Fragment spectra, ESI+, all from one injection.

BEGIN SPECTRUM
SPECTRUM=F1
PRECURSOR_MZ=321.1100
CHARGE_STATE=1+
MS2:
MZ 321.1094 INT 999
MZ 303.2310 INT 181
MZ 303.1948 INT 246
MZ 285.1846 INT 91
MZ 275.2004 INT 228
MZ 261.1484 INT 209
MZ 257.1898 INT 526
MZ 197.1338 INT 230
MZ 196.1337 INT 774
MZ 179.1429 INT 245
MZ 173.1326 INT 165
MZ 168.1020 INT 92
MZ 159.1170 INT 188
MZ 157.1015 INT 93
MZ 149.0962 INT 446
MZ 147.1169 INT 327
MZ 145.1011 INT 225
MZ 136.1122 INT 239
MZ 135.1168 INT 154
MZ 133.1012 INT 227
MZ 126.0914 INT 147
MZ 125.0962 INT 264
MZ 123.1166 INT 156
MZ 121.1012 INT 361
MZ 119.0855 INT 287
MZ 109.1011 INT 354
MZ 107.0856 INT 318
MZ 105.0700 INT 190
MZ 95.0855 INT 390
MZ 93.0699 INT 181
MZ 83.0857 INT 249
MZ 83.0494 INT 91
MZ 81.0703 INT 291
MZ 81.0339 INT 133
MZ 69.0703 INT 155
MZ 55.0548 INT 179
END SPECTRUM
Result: The ion is C18H18NaO4+. This ion alone may not settle the call. Estimated probability 0.98. Eluted at 221 s.
Annotated peaks: m/z 55.0548 C4H7+; m/z 69.0703 C5H9+; m/z 81.0339 C5H5O+; m/z 81.0703 C6H9+; m/z 83.0494 C5H7O+; m/z 83.0857 C6H11+; m/z 93.0699 C7H9+; m/z 95.0855 C7H11+; m/z 105.0700 C8H9+; m/z 107.0856 C8H11+; m/z 109.1011 C8H13+; m/z 119.0855 C9H11+; m/z 121.1012 C9H13+; m/z 125.0962 C8H13O+; m/z 133.1012 C10H13+; m/z 135.1168 C10H15+; m/z 145.1011 C11H13+; m/z 147.1169 C11H15+; m/z 149.0962 C10H13O+; m/z 157.1015 C12H13+; m/z 159.1170 C12H15+; m/z 197.1338 C15H17+; m/z 321.1094 C18H18NaO4+ (precursor)

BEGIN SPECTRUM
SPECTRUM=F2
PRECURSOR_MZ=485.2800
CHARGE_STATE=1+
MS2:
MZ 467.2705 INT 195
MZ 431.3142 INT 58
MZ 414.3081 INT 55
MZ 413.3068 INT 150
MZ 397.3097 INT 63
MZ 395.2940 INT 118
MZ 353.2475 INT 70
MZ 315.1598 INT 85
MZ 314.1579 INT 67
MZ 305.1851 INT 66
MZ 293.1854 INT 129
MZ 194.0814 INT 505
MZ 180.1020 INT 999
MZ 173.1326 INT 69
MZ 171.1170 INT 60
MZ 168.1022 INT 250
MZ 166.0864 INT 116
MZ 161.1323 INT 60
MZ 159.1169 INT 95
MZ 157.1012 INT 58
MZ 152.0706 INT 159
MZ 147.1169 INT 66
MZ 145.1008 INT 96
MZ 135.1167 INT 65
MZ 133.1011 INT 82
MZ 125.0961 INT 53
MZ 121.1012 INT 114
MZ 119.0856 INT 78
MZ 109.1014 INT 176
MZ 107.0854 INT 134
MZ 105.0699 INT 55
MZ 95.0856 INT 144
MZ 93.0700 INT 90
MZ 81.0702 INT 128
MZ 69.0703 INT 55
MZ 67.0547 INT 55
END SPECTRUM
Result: Precursor loses H2O to 467.2705. Tentative formulas, best first: C31H37N2O3+ (87% of fragment height); C23H41N4O5S+ (91% of fragment height). The first would be C31H36N2O3 as [M+H]+. Assuming C31H37N2O3+: fragment formulas: 467.2705 C31H35N2O2+, 353.2475 C24H33O2+, 305.1851 C17H25N2O3+, 293.1854 C16H25N2O3+, 194.0814 C10H12NO3+, 180.1020 C10H14NO2+, 173.1326 C13H17+, 171.1170 C13H15+, 168.1022 C9H14NO2+, 166.0864 C9H12NO2+, 161.1323 C12H17+, 159.1169 C12H15+, 157.1012 C12H13+, 152.0706 C8H10NO2+, 147.1169 C11H15+, 145.1008 C11H13+, 135.1167 C10H15+, 133.1011 C10H13+, 125.0961 C8H13O+, 121.1012 C9H13+, 119.0856 C9H11+, 109.1014 C8H13+, 107.0854 C8H11+, 105.0699 C8H9+, 95.0856 C7H11+, 93.0700 C7H9+, 81.0702 C6H9+, 69.0703 C5H9+, 67.0547 C5H7+. Eluted at 220 s.

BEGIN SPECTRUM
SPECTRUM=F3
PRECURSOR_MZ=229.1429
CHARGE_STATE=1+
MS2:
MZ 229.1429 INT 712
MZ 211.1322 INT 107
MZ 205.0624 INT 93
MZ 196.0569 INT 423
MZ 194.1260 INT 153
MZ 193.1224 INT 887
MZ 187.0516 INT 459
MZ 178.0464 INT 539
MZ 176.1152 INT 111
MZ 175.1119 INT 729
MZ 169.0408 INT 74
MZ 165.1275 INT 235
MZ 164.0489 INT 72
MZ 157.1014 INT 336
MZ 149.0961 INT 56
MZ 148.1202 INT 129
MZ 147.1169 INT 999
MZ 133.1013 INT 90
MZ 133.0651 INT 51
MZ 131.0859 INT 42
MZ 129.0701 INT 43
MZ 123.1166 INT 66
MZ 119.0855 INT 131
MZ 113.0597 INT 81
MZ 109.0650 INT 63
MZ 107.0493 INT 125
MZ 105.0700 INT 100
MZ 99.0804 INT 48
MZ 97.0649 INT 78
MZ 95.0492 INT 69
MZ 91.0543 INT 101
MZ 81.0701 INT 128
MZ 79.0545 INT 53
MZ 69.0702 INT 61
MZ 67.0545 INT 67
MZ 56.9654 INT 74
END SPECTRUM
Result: Probably FA 12:2;O2, C12H20O4, as [M+H]+. Estimated probability 0.73. Eluted at 221 s.
Annotated peaks: m/z 67.0545 C5H7+; m/z 69.0702 C5H9+; m/z 79.0545 C6H7+; m/z 81.0701 C6H9+; m/z 91.0543 C7H7+; m/z 95.0492 C6H7O+; m/z 97.0649 C6H9O+; m/z 99.0804 C6H11O+; m/z 105.0700 C8H9+; m/z 107.0493 C7H7O+; m/z 109.0650 C7H9O+; m/z 113.0597 C6H9O2+; m/z 119.0855 C9H11+; m/z 123.1166 C9H15+; m/z 129.0701 C10H9+; m/z 131.0859 C10H11+ (loss of C2H10O4); m/z 133.0651 C9H9O+ (loss of C3H12O3); m/z 133.1013 C10H13+ (loss of C2H8O4); m/z 147.1169 C11H15+ (loss of CH6O4); m/z 149.0961 C10H13O+ (loss of C2H8O3); m/z 157.1014 C12H13+ (loss of H8O4); m/z 165.1275 C11H17O+ (loss of CH2O2 + H2O); m/z 175.1119 C12H15O+ (loss of 3 H2O); m/z 193.1224 C12H17O2+ (loss of 2 H2O); m/z 211.1322 C12H19O3+ (loss of H2O); m/z 229.1429 C12H21O4+ (precursor)

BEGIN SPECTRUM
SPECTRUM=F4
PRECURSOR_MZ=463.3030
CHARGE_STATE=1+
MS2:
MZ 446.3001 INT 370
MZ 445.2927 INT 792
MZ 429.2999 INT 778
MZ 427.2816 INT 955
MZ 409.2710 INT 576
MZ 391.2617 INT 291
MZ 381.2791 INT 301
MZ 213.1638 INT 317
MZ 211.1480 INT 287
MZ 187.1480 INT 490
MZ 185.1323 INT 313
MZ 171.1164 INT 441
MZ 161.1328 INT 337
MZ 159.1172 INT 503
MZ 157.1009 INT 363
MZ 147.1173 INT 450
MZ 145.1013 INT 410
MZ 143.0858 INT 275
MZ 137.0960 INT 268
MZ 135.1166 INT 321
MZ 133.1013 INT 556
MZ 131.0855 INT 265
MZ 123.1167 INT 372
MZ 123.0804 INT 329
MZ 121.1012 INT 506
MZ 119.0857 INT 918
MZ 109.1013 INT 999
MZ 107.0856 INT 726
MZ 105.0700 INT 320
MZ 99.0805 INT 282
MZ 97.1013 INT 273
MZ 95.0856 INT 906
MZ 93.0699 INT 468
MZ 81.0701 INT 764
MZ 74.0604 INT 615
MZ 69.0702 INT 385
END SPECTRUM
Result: The ion is C27H43O6+. This scan alone may not settle the call. Estimated probability 0.93. Eluted at 218 s.
Annotated peaks: m/z 69.0702 C5H9+; m/z 81.0701 C6H9+; m/z 93.0699 C7H9+; m/z 95.0856 C7H11+; m/z 97.1013 C7H13+; m/z 99.0805 C6H11O+; m/z 105.0700 C8H9+; m/z 107.0856 C8H11+; m/z 109.1013 C8H13+; m/z 119.0857 C9H11+; m/z 121.1012 C9H13+; m/z 123.0804 C8H11O+; m/z 123.1167 C9H15+; m/z 131.0855 C10H11+; m/z 133.1013 C10H13+; m/z 135.1166 C10H15+; m/z 137.0960 C9H13O+; m/z 143.0858 C11H11+; m/z 145.1013 C11H13+; m/z 147.1173 C11H15+; m/z 157.1009 C12H13+; m/z 159.1172 C12H15+; m/z 161.1328 C12H17+; m/z 171.1164 C13H15+; m/z 185.1323 C14H17+; m/z 187.1480 C14H19+; m/z 211.1480 C16H19+; m/z 213.1638 C16H21+; m/z 381.2791 C26H37O2+ (loss of CH6O4); m/z 391.2617 C27H35O2+ (loss of H8O4); m/z 445.2927 C27H41O5+ (loss of H2O)

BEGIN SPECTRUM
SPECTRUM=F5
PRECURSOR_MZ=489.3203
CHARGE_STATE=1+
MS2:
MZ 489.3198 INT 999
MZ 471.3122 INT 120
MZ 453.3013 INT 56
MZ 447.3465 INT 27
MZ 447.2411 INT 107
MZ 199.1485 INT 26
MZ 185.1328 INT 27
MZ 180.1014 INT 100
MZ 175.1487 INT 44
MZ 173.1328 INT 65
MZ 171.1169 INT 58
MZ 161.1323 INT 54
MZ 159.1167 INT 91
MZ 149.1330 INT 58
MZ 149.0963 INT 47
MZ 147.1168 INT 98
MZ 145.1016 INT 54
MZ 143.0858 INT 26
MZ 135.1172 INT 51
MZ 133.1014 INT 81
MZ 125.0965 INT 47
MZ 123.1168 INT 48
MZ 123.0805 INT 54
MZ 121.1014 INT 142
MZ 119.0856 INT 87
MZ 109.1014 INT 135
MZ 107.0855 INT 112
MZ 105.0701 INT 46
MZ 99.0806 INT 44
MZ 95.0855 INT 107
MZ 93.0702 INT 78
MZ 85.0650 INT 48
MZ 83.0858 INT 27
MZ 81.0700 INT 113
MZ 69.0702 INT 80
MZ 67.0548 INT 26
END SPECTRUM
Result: Tentative composition C27H46NaO6+. Estimated probability 0.78. Eluted at 225 s.
Annotated peaks: m/z 67.0548 C5H7+; m/z 69.0702 C5H9+; m/z 81.0700 C6H9+; m/z 83.0858 C6H11+; m/z 85.0650 C5H9O+; m/z 93.0702 C7H9+; m/z 95.0855 C7H11+; m/z 99.0806 C6H11O+; m/z 105.0701 C8H9+; m/z 107.0855 C8H11+; m/z 109.1014 C8H13+; m/z 119.0856 C9H11+; m/z 121.1014 C9H13+; m/z 123.0805 C8H11O+; m/z 123.1168 C9H15+; m/z 125.0965 C8H13O+; m/z 133.1014 C10H13+; m/z 135.1172 C10H15+; m/z 143.0858 C11H11+; m/z 145.1016 C11H13+; m/z 147.1168 C11H15+; m/z 149.0963 C10H13O+; m/z 149.1330 C11H17+; m/z 159.1167 C12H15+; m/z 161.1323 C12H17+; m/z 171.1169 C13H15+; m/z 173.1328 C13H17+; m/z 175.1487 C13H19+; m/z 185.1328 C14H17+; m/z 199.1485 C15H19+; m/z 489.3198 C27H46NaO6+ (precursor)

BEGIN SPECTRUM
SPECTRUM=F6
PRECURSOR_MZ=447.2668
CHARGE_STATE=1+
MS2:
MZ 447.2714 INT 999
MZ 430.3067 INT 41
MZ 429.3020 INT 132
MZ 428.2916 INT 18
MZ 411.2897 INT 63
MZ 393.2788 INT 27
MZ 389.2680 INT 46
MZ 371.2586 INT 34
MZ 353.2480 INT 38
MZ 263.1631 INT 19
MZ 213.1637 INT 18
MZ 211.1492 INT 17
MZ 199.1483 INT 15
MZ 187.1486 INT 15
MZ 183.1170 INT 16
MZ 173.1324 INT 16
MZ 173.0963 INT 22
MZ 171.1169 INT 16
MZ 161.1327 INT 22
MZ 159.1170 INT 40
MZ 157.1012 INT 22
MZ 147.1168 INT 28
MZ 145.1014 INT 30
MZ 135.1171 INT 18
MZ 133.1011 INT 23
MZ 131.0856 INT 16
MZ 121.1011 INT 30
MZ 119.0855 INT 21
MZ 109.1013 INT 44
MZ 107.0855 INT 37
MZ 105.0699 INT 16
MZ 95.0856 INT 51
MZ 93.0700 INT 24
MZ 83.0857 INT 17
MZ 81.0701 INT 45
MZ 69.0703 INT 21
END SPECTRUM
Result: Precursor loses HCl to 411.2897. Low-mass fragments fit 173.1324 C13H17+, 171.1169 C13H15+, 161.1327 C12H17+, 159.1170 C12H15+, 157.1012 C12H13+, 147.1168 C11H15+, 145.1014 C11H13+, 135.1171 C10H15+, 133.1011 C10H13+, 131.0856 C10H11+, 121.1011 C9H13+, 119.0855 C9H11+, 109.1013 C8H13+, 107.0855 C8H11+, 105.0699 C8H9+, 95.0856 C7H11+, 93.0700 C7H9+, 83.0857 C6H11+, 81.0701 C6H9+, 69.0703 C5H9+. Eluted at 221 s.

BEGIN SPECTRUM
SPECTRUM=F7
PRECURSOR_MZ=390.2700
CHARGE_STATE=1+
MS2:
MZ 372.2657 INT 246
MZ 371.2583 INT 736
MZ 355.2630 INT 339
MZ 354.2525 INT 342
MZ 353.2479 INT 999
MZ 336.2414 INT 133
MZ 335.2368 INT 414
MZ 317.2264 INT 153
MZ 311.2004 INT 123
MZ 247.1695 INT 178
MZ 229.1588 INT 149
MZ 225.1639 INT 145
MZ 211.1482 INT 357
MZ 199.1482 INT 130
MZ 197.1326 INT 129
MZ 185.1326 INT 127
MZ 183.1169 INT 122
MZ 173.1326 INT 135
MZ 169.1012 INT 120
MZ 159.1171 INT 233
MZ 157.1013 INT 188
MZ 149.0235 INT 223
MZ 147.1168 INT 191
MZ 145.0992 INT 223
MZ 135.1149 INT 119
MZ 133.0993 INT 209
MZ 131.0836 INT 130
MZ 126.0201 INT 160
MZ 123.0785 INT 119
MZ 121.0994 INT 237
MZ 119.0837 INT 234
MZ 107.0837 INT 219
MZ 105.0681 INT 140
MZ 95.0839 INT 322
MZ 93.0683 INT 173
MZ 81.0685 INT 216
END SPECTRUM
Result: [M+H-2H2O]+ of C24H40O6; a weak lead is CC(CCC(=O)O)C1CCC2C3C(O)C(O)C4CC(O)CCC4(C)C3CC(O)C12C or something close to it. What was isolated is the M+1 isotope of that ion. Estimated probability 0.55. Eluted at 219 s.

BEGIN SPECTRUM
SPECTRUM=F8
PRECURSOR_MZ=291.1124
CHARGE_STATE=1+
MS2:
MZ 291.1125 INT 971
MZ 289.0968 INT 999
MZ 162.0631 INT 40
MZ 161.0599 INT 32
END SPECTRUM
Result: Tentative formulas, best first: C18H15N2O2+ (82% of fragment height). The first would be C18H14N2O2 as [M+H]+. Eluted at 226 s.

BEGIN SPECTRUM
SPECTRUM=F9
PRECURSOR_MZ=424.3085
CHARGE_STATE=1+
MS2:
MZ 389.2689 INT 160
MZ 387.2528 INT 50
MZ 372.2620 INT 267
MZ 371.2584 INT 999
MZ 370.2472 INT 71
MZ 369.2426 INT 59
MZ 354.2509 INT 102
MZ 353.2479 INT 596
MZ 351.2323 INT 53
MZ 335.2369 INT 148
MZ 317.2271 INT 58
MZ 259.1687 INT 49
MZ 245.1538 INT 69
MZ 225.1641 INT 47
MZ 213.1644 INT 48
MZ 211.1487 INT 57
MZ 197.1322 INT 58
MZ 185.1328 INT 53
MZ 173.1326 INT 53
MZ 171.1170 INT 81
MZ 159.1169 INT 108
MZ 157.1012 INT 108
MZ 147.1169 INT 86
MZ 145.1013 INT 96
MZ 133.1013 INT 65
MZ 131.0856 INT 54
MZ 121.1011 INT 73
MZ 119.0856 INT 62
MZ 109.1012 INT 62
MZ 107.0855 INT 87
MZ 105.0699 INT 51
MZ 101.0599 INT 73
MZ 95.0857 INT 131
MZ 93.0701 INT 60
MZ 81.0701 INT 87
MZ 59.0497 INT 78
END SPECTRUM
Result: Likely 3-alpha-7-beta-12-keto, CC(CCC(=O)O)C1CCC2C3C(O)CC4CC(O)CCC4(C)C3CC(=O)C12C or a close isomer (C24H38O5, [M+NH4]+). Estimated probability 0.83. Eluted at 218 s.
Annotated peaks: m/z 59.0497 C3H7O+; m/z 81.0701 C6H9+; m/z 93.0701 C7H9+; m/z 95.0857 C7H11+; m/z 101.0599 C5H9O2+; m/z 105.0699 C8H9+; m/z 107.0855 C8H11+; m/z 109.1012 C8H13+; m/z 119.0856 C9H11+; m/z 121.1011 C9H13+; m/z 131.0856 C10H11+; m/z 133.1013 C10H13+; m/z 145.1013 C11H13+; m/z 147.1169 C11H15+; m/z 157.1012 C12H13+; m/z 159.1169 C12H15+; m/z 171.1170 C13H15+; m/z 173.1326 C13H17+; m/z 185.1328 C14H17+; m/z 197.1322 C15H17+; m/z 211.1487 C16H19+; m/z 213.1644 C16H21+; m/z 225.1641 C17H21+; m/z 335.2369 C24H31O+ (loss of H11NO4); m/z 353.2479 C24H33O2+ (loss of H9NO3); m/z 371.2584 C24H35O3+ (loss of 2 H2O + NH3); m/z 389.2689 C24H37O4+ (loss of H2O + NH3)
Chance of each structure for C24H38O5 [M+NH4]+: 3-alpha-7-beta-12-keto, CC(CCC(=O)O)C1CCC2C3C(O)CC4CC(O)CCC4(C)C3CC(=O)C12C (39%); CC(CCC(=O)O)C1CCC2C3C(=O)C(O)C4CC(O)CCC4(C)C3CCC12C (5%); 3alpha,12beta-Dihydroxy-11-oxo-5beta-cholan-24-oic Acid, CC(CCC(=O)O)C1CCC2C3CCC4CC(O)CCC4(C)C3C(=O)C(O)C12C (4%); CC(CCC(=O)O)C1CCC2C3OC(=O)CC4CC(O)CCC4(C)C3CCC12C (3%); CC(CCC(=O)O)C1CC(=O)C2C3CCC4CC(O)CCC4(C)C3CC(O)C12C (3%); other (46%)

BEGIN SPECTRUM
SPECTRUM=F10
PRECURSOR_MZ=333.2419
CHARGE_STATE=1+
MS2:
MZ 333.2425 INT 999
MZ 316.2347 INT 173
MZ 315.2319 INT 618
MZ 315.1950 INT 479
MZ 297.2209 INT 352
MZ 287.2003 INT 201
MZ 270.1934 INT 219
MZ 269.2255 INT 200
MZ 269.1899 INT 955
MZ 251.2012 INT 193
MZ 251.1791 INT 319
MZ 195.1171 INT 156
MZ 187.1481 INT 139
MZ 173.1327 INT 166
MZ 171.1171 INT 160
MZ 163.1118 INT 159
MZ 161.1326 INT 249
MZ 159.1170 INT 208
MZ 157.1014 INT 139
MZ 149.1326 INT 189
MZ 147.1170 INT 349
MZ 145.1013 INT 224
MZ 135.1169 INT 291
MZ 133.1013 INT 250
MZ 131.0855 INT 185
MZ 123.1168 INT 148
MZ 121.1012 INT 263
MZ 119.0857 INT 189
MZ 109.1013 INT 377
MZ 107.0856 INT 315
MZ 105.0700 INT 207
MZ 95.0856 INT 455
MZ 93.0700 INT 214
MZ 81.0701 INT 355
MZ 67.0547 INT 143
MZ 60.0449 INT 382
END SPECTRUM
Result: Likely formula C21H32O3 ([M+H]+, ion C21H33O3+). Likely class: Steroids and steroid derivatives. Estimated probability 0.70. Eluted at 226 s.
Annotated peaks: m/z 67.0547 C5H7+; m/z 81.0701 C6H9+; m/z 93.0700 C7H9+; m/z 95.0856 C7H11+; m/z 105.0700 C8H9+; m/z 107.0856 C8H11+; m/z 109.1013 C8H13+; m/z 119.0857 C9H11+; m/z 121.1012 C9H13+; m/z 123.1168 C9H15+; m/z 131.0855 C10H11+; m/z 133.1013 C10H13+; m/z 135.1169 C10H15+; m/z 145.1013 C11H13+; m/z 147.1170 C11H15+; m/z 149.1326 C11H17+; m/z 157.1014 C12H13+; m/z 159.1170 C12H15+; m/z 161.1326 C12H17+; m/z 163.1118 C11H15O+; m/z 171.1171 C13H15+; m/z 173.1327 C13H17+; m/z 187.1481 C14H19+; m/z 251.1791 C19H23+ (loss of C2H10O3); m/z 251.2012 C16H27O2+ (loss of C5H6O); m/z 269.1899 C19H25O+ (loss of C2H8O2); m/z 269.2255 C20H29+ (loss of CH2O2 + H2O); m/z 287.2003 C19H27O2+ (loss of C2H6O); m/z 297.2209 C21H29O+ (loss of 2 H2O); m/z 315.2319 C21H31O2+ (loss of H2O); m/z 333.2425 C21H33O3+ (precursor)
Chance of each structure for C21H32O3 [M+H]+: Alfaxalone, CC(=O)C1CCC2C3CCC4CC(O)CCC4(C)C3C(=O)CC12C (14%); 5beta-dihydrodeoxycorticosterone, CC12CCC(=O)CC1CCC1C2CCC2(C)C(C(=O)CO)CCC12 (10%); CC(O)C1CCC2C3C(=O)C=C4CC(O)CCC4(C)C3CCC12C (7%); oxymetholone, CC12CC(=CO)C(=O)CC1CCC1C2CCC2(C)C1CCC2(C)O (5%); other (64%)

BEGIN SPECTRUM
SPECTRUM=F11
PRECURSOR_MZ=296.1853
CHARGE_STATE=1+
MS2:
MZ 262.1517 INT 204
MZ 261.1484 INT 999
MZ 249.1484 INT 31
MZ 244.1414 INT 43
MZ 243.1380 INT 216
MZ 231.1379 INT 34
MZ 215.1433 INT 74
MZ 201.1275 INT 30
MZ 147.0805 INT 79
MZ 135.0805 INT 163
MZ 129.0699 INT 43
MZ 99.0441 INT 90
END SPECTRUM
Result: Tentative composition C16H26NO4+. Estimated probability 0.52. Eluted at 223 s.
Annotated peaks: m/z 99.0441 C5H7O2+; m/z 129.0699 C10H9+; m/z 135.0805 C9H11O+; m/z 147.0805 C10H11O+; m/z 215.1433 C15H19O+ (loss of CH7NO3); m/z 243.1380 C16H19O2+ (loss of 2 H2O + NH3); m/z 261.1484 C16H21O3+ (loss of H2O + NH3)

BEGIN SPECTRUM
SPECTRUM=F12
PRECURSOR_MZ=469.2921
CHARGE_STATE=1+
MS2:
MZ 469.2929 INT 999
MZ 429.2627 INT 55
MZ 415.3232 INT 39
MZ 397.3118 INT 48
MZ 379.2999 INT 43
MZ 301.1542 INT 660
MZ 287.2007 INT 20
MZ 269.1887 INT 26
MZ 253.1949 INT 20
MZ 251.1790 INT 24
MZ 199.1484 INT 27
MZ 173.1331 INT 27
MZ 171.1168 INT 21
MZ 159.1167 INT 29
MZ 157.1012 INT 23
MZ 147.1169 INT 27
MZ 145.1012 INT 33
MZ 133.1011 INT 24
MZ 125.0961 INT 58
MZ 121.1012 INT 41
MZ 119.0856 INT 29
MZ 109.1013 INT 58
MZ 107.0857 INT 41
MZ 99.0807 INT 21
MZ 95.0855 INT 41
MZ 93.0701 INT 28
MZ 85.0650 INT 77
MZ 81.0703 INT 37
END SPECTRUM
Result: The ion is C27H42NaO5+. This scan alone may not settle the call. Eluted at 219 s.

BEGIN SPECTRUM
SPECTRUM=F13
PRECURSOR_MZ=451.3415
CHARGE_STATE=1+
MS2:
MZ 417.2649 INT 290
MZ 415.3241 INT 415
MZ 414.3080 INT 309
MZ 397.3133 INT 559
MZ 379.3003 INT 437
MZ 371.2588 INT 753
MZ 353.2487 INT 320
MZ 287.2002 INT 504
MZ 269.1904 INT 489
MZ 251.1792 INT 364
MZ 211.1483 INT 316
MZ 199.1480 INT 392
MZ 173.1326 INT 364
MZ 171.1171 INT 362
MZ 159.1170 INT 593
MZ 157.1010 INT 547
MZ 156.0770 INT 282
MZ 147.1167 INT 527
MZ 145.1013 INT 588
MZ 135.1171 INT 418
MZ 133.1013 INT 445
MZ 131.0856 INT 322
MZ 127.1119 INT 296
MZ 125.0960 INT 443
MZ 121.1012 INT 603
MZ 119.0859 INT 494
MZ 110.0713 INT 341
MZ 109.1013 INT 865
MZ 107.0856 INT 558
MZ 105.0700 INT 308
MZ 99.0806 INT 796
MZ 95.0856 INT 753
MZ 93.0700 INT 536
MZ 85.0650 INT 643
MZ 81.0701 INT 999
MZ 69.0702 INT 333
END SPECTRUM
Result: The ion is C27H47O5+. This scan alone may not settle the call. Estimated probability 0.92. Eluted at 218 s.
Annotated peaks: m/z 69.0702 C5H9+; m/z 81.0701 C6H9+; m/z 85.0650 C5H9O+; m/z 93.0700 C7H9+; m/z 95.0856 C7H11+; m/z 99.0806 C6H11O+; m/z 105.0700 C8H9+; m/z 107.0856 C8H11+; m/z 109.1013 C8H13+; m/z 119.0859 C9H11+; m/z 121.1012 C9H13+; m/z 125.0960 C8H13O+; m/z 127.1119 C8H15O+; m/z 131.0856 C10H11+; m/z 133.1013 C10H13+; m/z 135.1171 C10H15+; m/z 145.1013 C11H13+; m/z 147.1167 C11H15+; m/z 157.1010 C12H13+; m/z 159.1170 C12H15+; m/z 171.1171 C13H15+; m/z 173.1326 C13H17+; m/z 199.1480 C15H19+; m/z 211.1483 C16H19+; m/z 353.2487 C24H33O2+ (loss of C3H14O3); m/z 371.2588 C24H35O3+ (loss of C3H12O2); m/z 379.3003 C27H39O+ (loss of H8O4)

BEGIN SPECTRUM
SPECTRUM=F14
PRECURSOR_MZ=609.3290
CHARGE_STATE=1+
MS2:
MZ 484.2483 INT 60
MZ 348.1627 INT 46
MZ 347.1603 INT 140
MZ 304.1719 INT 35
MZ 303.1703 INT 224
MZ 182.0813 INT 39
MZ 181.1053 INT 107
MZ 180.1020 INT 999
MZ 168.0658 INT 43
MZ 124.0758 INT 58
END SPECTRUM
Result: Likely formula C33H44N4O7 ([M+H]+, ion C33H45N4O7+). Estimated probability 0.85. Eluted at 222 s.
Annotated peaks: m/z 124.0758 C7H10NO+; m/z 168.0658 C8H10NO3+; m/z 180.1020 C10H14NO2+; m/z 303.1703 C17H23N2O3+; m/z 347.1603 C18H23N2O5+; m/z 484.2483 C31H34NO4+
Chance of each structure for C33H44N4O7 [M+H]+: CCC1=C(C)C(Cc2[nH]c(Cc3[nH]c(CC4NC(=O)C(C)=C4CCO)c(C)c3CCC(=O)O)c(CCC(=O)O)c2C)NC1=O (30%); CC=C1C(=O)NC(Cc2[nH]c(Cc3[nH]c(=CC4NC(=O)C(C)C4CC)c(=CO)c3CCC(=O)O)c(CCC(=O)O)c2C)C1C (4%); CCC1C(=O)NC(Cc2[nH]c(Cc3[nH]c(C=C4NC(=O)C(C)C4CC)c(C)c3CCC(=O)O)c(CCC(=O)O)c2C)C1=CO (4%); other (62%)

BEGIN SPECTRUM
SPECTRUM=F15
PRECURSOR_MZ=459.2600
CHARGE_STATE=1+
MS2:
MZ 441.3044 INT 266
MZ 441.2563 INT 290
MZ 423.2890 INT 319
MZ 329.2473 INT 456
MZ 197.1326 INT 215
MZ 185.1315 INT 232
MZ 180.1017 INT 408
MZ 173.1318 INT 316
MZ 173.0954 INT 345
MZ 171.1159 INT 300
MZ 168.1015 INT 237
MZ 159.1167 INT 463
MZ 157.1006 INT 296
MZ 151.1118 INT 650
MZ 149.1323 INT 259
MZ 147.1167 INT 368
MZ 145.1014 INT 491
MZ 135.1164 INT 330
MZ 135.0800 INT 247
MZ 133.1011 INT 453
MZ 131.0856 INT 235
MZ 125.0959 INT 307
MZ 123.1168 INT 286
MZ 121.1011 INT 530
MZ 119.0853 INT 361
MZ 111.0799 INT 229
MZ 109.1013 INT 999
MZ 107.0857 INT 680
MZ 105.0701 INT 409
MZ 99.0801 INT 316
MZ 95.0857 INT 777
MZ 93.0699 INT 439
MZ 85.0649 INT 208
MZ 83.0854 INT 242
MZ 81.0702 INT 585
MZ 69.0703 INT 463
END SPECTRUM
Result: Low-mass fragments fit 159.1167 C12H15+, 157.1006 C12H13+, 149.1323 C11H17+, 147.1167 C11H15+, 145.1014 C11H13+, 135.1164 C10H15+, 133.1011 C10H13+, 131.0856 C10H11+, 123.1168 C9H15+, 121.1011 C9H13+, 119.0853 C9H11+, 109.1013 C8H13+, 107.0857 C8H11+, 105.0701 C8H9+, 95.0857 C7H11+, 93.0699 C7H9+, 83.0854 C6H11+, 81.0702 C6H9+, 69.0703 C5H9+. Tentative formulas, best first: C23H39O9+ (91% of fragment height). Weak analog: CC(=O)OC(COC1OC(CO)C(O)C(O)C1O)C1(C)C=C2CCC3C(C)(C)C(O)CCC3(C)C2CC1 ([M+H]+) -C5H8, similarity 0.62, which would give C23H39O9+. Eluted at 220 s.

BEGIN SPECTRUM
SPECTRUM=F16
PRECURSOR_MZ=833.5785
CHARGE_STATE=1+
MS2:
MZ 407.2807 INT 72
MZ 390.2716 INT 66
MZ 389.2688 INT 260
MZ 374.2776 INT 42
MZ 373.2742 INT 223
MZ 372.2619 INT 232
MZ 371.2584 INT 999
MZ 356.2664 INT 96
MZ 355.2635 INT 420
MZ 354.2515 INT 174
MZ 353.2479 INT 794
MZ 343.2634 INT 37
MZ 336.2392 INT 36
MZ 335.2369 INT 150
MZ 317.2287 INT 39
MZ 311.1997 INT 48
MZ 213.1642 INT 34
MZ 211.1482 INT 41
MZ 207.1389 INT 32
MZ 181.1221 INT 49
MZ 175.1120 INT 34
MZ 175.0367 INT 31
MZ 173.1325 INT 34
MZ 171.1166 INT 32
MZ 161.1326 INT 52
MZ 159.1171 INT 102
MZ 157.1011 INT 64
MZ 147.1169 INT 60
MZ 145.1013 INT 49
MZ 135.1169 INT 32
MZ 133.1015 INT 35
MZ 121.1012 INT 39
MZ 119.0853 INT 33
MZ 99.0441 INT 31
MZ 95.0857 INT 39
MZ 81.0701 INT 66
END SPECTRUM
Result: Low-mass fragments fit 161.1326 C12H17+, 159.1171 C12H15+, 157.1011 C12H13+, 147.1169 C11H15+, 81.0701 C6H9+. Eluted at 222 s.

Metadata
Organism: Rattus norvegicus
Instrument: Q Exactive
Run details: material: feces
Dataset: ONR RatStudy
Keywords: Sleep Deprivation
MassIVE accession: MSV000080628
